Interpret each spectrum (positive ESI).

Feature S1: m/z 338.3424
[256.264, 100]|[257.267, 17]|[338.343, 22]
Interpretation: Likely N-cyclohexylhexadecanamide, CCCCCCCCCCCCCCCC(=O)NC1CCCCC1 or a close isomer (C22H43NO, [M+H]+). Likely class: Fatty Acyls. Confidence 0.75. It comes off at 403 s.
Structure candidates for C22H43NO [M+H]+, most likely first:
- N-cyclohexylhexadecanamide, CCCCCCCCCCCCCCCC(=O)NC1CCCCC1, p=0.75
- none of these, p=0.25
Assigned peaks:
- 256.264 C16H34NO+
- 338.343 C22H44NO+ precursor

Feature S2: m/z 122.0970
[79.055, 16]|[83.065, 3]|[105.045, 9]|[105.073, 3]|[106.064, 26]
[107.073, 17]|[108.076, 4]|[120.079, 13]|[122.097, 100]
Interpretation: Ion formula C8H12N+; adduct and structure open. This scan alone may not settle the call. It comes off at 375 s.

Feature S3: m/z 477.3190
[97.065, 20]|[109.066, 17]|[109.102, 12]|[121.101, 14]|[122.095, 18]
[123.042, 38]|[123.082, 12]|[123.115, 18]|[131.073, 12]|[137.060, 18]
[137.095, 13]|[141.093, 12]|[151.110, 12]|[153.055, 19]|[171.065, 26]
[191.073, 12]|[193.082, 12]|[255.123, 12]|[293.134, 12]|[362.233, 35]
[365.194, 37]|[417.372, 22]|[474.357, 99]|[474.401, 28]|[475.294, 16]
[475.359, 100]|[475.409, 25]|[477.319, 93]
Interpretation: Ion formula probably C26H46NaO6+. This scan alone may not settle the call. It comes off at 406 s.

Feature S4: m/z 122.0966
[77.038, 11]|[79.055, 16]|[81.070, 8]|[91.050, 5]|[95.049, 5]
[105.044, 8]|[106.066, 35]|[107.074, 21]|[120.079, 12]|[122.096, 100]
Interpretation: Ion C8H12N+, likely [M+H]+ of C8H11N; structure open. Confidence 0.89. It comes off at 388 s.
Structure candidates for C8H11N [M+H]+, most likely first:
- 2,4,6-Trimethylpyridine, Cc1cc(C)nc(C)c1, p=0.21
- 3,5-Xylidine, Cc1cc(C)cc(N)c1, p=0.04
- 2,3-Xylidine, Cc1cccc(N)c1C, p=0.03
- 2,4-Dimethylaniline, Cc1ccc(N)c(C)c1, p=0.03
- none of these, p=0.69
Assigned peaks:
- 77.038 C6H5+
- 79.055 C6H7+
- 81.070 C6H9+
- 106.066 C7H8N+
- 107.074 C7H9N+•
- 122.096 C8H12N+ precursor

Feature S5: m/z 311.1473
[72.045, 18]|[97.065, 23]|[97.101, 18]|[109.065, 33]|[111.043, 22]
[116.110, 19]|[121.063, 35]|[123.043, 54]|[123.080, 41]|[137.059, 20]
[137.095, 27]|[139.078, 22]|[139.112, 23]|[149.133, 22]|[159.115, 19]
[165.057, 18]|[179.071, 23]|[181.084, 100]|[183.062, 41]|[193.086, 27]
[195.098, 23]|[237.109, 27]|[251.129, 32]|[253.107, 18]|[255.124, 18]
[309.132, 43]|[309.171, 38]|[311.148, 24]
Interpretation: Ion formula probably C14H24NaO6+. Confidence 0.77. It comes off at 412 s.
Assigned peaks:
- 97.065 C6H9O+
- 97.101 C7H13+
- 109.065 C7H9O+
- 111.043 C4H8NaO2+
- 121.063 C6H10NaO+
- 139.112 C9H15O+
- 149.133 C11H17+
- 181.084 C8H14NaO3+
- 193.086 C11H13O3+
- 251.129 C14H19O4+
- 255.124 C13H19O5+
- 311.148 C14H24NaO6+ precursor

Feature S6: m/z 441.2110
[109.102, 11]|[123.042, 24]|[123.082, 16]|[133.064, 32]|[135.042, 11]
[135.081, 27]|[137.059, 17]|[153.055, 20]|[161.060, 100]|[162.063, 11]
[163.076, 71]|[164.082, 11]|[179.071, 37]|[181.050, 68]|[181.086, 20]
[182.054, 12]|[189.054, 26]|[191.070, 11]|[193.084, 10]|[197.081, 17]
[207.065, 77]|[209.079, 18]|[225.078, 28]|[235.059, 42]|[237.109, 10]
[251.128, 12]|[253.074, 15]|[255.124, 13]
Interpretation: Ion C20H34NaO9+, likely [M+Na]+ of C20H34O9; structure open. This scan alone may not settle the call. Confidence 0.81. It comes off at 383 s.
Assigned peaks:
- 109.102 C8H13+
- 135.042 C6H8NaO2+
- 135.081 C9H11O+
- 153.055 C8H9O3+
- 161.060 C10H9O2+
- 163.076 C10H11O2+
- 179.071 C10H11O3+
- 181.050 C9H9O4+
- 181.086 C10H13O3+
- 189.054 C11H9O3+
- 191.070 C11H11O3+
- 193.084 C9H14NaO3+
- 197.081 C10H13O4+
- 207.065 C11H11O4+
- 209.079 C9H14NaO4+
- 235.059 C10H12NaO5+
- 251.128 C14H19O4+
- 255.124 C13H19O5+

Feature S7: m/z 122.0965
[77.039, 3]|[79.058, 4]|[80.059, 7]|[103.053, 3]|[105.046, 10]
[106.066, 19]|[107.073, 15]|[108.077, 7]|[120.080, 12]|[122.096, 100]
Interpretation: Ion formula C8H12N+; adduct and structure open. This scan alone may not settle the call. It comes off at 372 s.

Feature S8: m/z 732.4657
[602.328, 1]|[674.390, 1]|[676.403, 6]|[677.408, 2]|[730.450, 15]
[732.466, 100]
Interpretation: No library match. Ranked ion formulas (unconfirmed): C48H62NO5+, score 0.14. Mass differences fit C4H8 to 676.403. It comes off at 399 s.

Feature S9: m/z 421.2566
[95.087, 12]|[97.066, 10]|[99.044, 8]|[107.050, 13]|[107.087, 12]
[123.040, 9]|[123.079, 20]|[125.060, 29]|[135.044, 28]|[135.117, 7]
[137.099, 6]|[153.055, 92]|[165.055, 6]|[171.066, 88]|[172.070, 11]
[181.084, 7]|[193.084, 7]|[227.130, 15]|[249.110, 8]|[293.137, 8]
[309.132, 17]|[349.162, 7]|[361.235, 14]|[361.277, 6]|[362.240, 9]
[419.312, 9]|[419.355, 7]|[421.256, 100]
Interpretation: Ion formula probably C22H38NaO6+. Confidence 0.66. It comes off at 367 s.
Assigned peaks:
- 95.087 C7H11+
- 97.066 C6H9O+
- 99.044 C5H7O2+
- 107.050 C7H7O+
- 107.087 C8H11+
- 125.060 C7H9O2+
- 135.044 C8H7O2+
- 135.117 C10H15+
- 153.055 C8H9O3+
- 165.055 C9H9O3+
- 171.066 C8H11O4+
- 181.084 C8H14NaO3+
- 193.084 C9H14NaO3+
- 227.130 C12H19O4+
- 249.110 C12H18NaO4+
- 293.137 C14H22NaO5+
- 309.132 C14H22NaO6+
- 361.235 C20H34NaO4+
- 421.256 C22H38NaO6+ precursor

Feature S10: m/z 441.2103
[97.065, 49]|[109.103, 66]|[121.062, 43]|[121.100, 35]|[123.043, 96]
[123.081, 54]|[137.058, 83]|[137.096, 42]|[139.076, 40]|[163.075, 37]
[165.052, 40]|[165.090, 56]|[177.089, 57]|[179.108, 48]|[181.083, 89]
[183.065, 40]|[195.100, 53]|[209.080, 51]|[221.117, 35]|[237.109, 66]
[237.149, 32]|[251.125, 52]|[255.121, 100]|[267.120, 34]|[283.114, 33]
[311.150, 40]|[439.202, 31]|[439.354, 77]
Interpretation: Ion C20H34NaO9+, likely [M+Na]+ of C20H34O9; structure open. This scan alone may not settle the call. Confidence 0.81. It comes off at 404 s.
Assigned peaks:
- 97.065 C6H9O+
- 137.096 C9H13O+
- 139.076 C8H11O2+
- 165.052 C7H10NaO3+
- 177.089 C9H14NaO2+
- 179.108 C11H15O2+
- 183.065 C9H11O4+
- 195.100 C9H16NaO3+
- 209.080 C9H14NaO4+
- 237.149 C14H21O3+
- 251.125 C12H20NaO4+
- 255.121 C11H20NaO5+
- 311.150 C16H23O6+

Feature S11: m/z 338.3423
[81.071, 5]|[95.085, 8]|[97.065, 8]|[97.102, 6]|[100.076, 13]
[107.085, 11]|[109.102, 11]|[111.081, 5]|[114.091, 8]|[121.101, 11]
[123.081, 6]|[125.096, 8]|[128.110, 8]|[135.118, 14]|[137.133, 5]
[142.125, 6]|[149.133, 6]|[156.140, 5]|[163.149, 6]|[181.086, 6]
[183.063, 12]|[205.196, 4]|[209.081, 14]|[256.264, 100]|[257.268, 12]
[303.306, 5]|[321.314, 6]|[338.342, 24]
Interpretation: Ion C22H44NO+, likely [M+H]+ of C22H43NO; structure open. Confidence 0.89. It comes off at 405 s.
Assigned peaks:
- 95.085 C7H11+
- 97.065 C6H9O+
- 97.102 C7H13+
- 100.076 C5H10NO+
- 107.085 C8H11+
- 109.102 C8H13+
- 111.081 C7H11O+
- 121.101 C9H13+
- 125.096 C8H13O+
- 135.118 C10H15+
- 137.133 C10H17+
- 149.133 C11H17+
- 156.140 C9H18NO+
- 163.149 C12H19+
- 256.264 C16H34NO+
- 303.306 C22H39+
- 338.342 C22H44NO+ precursor

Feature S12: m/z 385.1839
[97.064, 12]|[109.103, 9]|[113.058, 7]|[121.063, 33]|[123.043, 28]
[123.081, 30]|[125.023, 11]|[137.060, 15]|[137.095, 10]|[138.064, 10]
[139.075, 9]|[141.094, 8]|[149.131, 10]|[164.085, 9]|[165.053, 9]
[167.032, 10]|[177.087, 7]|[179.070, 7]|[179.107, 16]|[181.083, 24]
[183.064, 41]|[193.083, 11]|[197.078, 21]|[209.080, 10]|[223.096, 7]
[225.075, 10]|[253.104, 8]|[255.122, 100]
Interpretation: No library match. Formula: undetermined. It comes off at 411 s.

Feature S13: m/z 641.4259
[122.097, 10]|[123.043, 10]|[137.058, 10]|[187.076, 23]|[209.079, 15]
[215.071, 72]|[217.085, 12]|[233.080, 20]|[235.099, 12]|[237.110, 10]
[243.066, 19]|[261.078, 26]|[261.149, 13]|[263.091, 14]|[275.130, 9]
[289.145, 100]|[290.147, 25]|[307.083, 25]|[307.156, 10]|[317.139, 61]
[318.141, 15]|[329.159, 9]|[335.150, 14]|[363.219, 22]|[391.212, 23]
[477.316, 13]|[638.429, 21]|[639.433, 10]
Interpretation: Ion formula probably C35H61O10+. This ion alone may not settle the call. Confidence 0.67. It comes off at 409 s.
Assigned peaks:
- 187.076 C12H11O2+
- 215.071 C13H11O3+
- 243.066 C14H11O4+
- 261.149 C16H21O3+
- 275.130 C16H19O4+
- 289.145 C17H21O4+
- 307.083 C15H15O7+
- 307.156 C17H23O5+
- 317.139 C18H21O5+
- 335.150 C18H23O6+
- 363.219 C21H31O5+

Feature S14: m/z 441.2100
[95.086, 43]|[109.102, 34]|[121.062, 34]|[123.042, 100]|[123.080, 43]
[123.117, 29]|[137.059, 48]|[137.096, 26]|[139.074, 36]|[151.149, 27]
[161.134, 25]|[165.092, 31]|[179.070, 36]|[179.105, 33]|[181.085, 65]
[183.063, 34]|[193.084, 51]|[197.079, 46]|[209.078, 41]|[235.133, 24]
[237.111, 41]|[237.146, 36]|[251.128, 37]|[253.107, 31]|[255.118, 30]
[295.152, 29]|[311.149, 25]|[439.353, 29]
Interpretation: Ion C20H34NaO9+, likely [M+Na]+ of C20H34O9; structure open. This scan alone may not settle the call. Confidence 0.79. It comes off at 390 s.
Assigned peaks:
- 95.086 C7H11+
- 109.102 C8H13+
- 121.062 C6H10NaO+
- 123.117 C9H15+
- 137.096 C9H13O+
- 139.074 C6H12NaO2+
- 151.149 C11H19+
- 161.134 C12H17+
- 165.092 C10H13O2+
- 179.070 C10H11O3+
- 179.105 C9H16NaO2+
- 181.085 C8H14NaO3+
- 183.063 C7H12NaO4+
- 193.084 C9H14NaO3+
- 197.079 C8H14NaO4+
- 209.078 C9H14NaO4+
- 237.111 C11H18NaO4+
- 237.146 C12H22NaO3+
- 251.128 C14H19O4+
- 253.107 C13H17O5+
- 295.152 C14H24NaO5+

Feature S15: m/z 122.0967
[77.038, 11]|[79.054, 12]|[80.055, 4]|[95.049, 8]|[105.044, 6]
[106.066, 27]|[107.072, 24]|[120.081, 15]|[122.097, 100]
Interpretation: Ion C8H12N+, likely [M+H]+ of C8H11N; structure open. It comes off at 386 s.

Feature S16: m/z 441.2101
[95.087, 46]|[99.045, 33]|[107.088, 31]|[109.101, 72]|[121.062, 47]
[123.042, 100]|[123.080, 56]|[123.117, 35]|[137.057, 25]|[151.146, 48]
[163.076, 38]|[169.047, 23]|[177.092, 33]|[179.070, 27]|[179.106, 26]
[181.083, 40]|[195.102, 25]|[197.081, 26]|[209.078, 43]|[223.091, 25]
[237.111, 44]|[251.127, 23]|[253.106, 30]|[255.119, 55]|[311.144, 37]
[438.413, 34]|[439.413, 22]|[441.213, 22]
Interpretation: Ion C20H34NaO9+, likely [M+Na]+ of C20H34O9; structure open. This scan alone may not settle the call. Confidence 0.80. It comes off at 371 s.
Assigned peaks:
- 99.045 C5H7O2+
- 109.101 C8H13+
- 121.062 C6H10NaO+
- 123.117 C9H15+
- 163.076 C10H11O2+
- 177.092 C11H13O2+
- 179.070 C10H11O3+
- 195.102 C11H15O3+
- 197.081 C10H13O4+
- 237.111 C11H18NaO4+
- 251.127 C12H20NaO4+
- 253.106 C11H18NaO5+
- 441.213 C20H34NaO9+ precursor

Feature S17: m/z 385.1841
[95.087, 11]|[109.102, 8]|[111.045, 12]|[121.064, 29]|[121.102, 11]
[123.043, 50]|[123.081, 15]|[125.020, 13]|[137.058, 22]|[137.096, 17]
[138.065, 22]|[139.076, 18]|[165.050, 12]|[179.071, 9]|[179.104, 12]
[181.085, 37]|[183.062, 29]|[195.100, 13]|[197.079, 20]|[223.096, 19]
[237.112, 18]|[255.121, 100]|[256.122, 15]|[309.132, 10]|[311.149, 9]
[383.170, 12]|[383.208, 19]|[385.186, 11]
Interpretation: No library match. Formula: undetermined. Small ions: 109.102 C8H13+. It comes off at 412 s.

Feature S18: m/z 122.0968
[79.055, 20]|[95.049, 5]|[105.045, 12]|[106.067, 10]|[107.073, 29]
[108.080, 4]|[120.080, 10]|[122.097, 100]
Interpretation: Ion C8H12N+, likely [M+H]+ of C8H11N; structure open. This scan alone may not settle the call. Confidence 0.83. It comes off at 374 s.
Structure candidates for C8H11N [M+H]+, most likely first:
- 2,4,6-Trimethylpyridine, Cc1cc(C)nc(C)c1, p=0.17
- 3,5-Xylidine, Cc1cc(C)cc(N)c1, p=0.03
- 2,3-Xylidine, Cc1cccc(N)c1C, p=0.03
- 2,4-Dimethylaniline, Cc1ccc(N)c(C)c1, p=0.03
- none of these, p=0.74
Assigned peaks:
- 79.055 C6H7+
- 107.073 C7H9N+•
- 122.097 C8H12N+ precursor

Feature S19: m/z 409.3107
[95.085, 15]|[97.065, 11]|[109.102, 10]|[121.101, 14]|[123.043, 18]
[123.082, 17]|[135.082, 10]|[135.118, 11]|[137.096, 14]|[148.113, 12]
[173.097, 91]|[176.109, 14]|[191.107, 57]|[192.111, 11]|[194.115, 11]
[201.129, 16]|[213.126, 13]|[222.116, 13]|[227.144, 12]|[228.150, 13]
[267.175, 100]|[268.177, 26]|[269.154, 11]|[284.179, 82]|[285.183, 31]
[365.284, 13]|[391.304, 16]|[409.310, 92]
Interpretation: Ion formula probably C28H41O2+. Likely class: Steroids and steroid derivatives. Confidence 0.76. It comes off at 374 s.
Assigned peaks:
- 95.085 C7H11+
- 97.065 C6H9O+
- 109.102 C8H13+
- 121.101 C9H13+
- 135.118 C10H15+
- 137.096 C9H13O+
- 173.097 C12H13O+
- 191.107 C12H15O2+
- 201.129 C14H17O+
- 227.144 C16H19O+
- 267.175 C19H23O+
- 269.154 C18H21O2+
- 284.179 C19H24O2+•
- 365.284 C26H37O+
- 409.310 C28H41O2+ precursor

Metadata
Organism or sample type: Cladorrhinum flexuosum
Instrument: impact HD
Study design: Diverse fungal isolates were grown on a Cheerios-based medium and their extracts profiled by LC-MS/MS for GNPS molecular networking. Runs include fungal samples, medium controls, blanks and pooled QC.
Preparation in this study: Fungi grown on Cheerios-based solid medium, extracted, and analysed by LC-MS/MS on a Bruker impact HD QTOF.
Material: fungal culture extract
Medium: Cheerios-based medium
Study: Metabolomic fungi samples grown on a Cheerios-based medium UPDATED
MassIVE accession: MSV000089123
